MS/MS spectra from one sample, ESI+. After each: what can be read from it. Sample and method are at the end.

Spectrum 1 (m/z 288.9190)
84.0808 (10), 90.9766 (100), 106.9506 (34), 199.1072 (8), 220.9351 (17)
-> Reads as inorganic or metal-containing ion. Estimated probability 0.80. Retention time: 0.2 min.

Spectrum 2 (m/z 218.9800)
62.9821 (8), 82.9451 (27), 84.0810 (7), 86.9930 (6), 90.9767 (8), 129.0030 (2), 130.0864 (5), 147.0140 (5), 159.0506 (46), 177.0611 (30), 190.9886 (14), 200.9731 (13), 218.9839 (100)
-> Reads as inorganic or metal-containing ion. This scan alone may not settle the call. Estimated probability 0.78. Retention time: 0.2 min.

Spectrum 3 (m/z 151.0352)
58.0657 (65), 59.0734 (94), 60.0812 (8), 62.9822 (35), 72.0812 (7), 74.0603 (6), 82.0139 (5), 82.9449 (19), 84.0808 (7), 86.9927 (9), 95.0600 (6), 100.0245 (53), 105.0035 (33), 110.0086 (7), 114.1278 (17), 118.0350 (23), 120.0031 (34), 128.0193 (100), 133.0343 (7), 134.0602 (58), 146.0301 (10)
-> Reads as magnesium adduct ion (MgC5H7N2O2+). This scan alone may not settle the call. Estimated probability 0.77. Retention time: 0.2 min.

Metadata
Species: Mus musculus
Mass spectrometer: Q Exactive
This injection: latitude and longitude as deposited: 40.10 N, 107.25 W; time: day -1; social defeat: SD; treatment: heat-killed Mycobacterium vaccae immunization (vs vehicle); method: C18 reverse phase, positive mode, Q Exactive; strain: C57BL/6N; material: feces; setting: chronic disruption of rhythms
Project: ONR Primary - Stool
Repository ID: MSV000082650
